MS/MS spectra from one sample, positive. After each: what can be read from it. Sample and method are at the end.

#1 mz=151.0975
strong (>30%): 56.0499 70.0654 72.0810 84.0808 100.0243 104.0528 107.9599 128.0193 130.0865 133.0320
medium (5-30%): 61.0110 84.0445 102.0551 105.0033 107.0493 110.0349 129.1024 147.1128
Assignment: Small ions: 84.0808 C5H10N+, 84.0445 C4H6NO+, 72.0810 C4H10N+, 70.0654 C4H8N+, 56.0499 C3H6N+. Often a marker: 84.0808 (lysine or pipecolate immonium), 84.0445 (glutamate or glutamine fragment), 70.0654 (proline immonium); isomers are possible. No formula scored well. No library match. RT 59 s.

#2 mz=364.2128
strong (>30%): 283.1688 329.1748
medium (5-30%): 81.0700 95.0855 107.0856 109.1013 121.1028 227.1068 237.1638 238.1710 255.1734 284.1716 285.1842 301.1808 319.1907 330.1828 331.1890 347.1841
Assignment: Likely formula C20H26O5 ([M+NH4]+, ion C20H30NO5+). (p = 0.89). RT 244 s.
Annotated peaks: 347.1841 C20H27O5+ (loss of NH3); 329.1748 C20H25O4+ (loss of H2O + NH3); 319.1907 C19H27O4+ (loss of CH3NO); 301.1808 C19H25O3+ (loss of CH5NO2); 285.1842 C19H25O2+ (loss of CH5NO3); 283.1688 C19H23O2+ (loss of CH7NO3); 255.1734 C18H23O+ (loss of C2H7NO4); 237.1638 C18H21+ (loss of C2H9NO5); 109.1013 C8H13+; 107.0856 C8H11+; 95.0855 C7H11+; 81.0700 C6H9+
Chance of each structure for C20H26O5 [M+NH4]+: 0.08 CC(C(=O)O)c1ccc2c(c1)C(O)CC1C(C)(C(=O)O)CCCC21C (in silico); 0.05 CC(CO)c1ccc2c(c1)C(=O)CC1C(C)(C(=O)O)CCC(O)C21C; 0.87 something else

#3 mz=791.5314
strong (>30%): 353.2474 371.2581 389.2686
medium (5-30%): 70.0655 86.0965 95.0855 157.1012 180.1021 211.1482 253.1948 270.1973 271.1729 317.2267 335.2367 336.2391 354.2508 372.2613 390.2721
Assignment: Small ions: 157.1012 C12H13+, 95.0855 C7H11+, 86.0965 C5H12N+, 70.0655 C4H8N+. No formula scored well. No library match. RT 218 s.

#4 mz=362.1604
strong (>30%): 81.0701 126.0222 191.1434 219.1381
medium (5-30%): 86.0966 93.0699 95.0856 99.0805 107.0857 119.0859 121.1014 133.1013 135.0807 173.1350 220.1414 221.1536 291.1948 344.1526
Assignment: Tentative composition C16H28NO6S+. (p = 0.55). RT 173 s.
Annotated peaks: 344.1526 C16H26NO5S+ (loss of H2O); 221.1536 C14H21O2+ (loss of C2H7NO4S); 219.1381 C14H19O2+ (loss of C2H9NO4S); 191.1434 C13H19O+ (loss of C3H9NO5S); 173.1350 C10H21S+ (loss of C6H7NO6); 135.0807 C9H11O+; 133.1013 C10H13+; 126.0222 C2H8NO3S+; 121.1014 C9H13+; 119.0859 C9H11+; 107.0857 C8H11+; 99.0805 C6H11O+; 95.0856 C7H11+; 93.0699 C7H9+; 86.0966 C5H12N+; 81.0701 C6H9+

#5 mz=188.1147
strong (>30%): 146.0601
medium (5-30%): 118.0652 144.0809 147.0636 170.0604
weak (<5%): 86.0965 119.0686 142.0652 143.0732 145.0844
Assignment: No formula scored well. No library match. RT 76 s.

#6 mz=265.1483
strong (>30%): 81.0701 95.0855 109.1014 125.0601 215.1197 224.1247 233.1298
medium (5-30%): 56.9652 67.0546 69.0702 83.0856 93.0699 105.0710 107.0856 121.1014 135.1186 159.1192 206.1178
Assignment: Small ions: 121.1014 C9H13+, 109.1014 C8H13+, 107.0856 C8H11+, 105.0710 C8H9+, 95.0855 C7H11+, 93.0699 C7H9+, 83.0856 C6H11+, 81.0701 C6H9+, 69.0702 C5H9+, 67.0546 C5H7+. No formula scored well. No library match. RT 273 s.

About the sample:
Organism: Mus musculus
MS platform: Q-Exactive
Preparation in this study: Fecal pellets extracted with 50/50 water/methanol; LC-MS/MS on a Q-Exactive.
Sample: setting: In chamber; time: collection 10; medium: high-fat diet; cage: 1; dose: 8 weeks; genotype: LDLR knockout; latitude and longitude as deposited: 32.84 N, 117.26 W; treatment: intermittent hypoxia (IHH); extract: 50/50 water/methanol; material: feces
Study: Mouse Fecal Metabolites
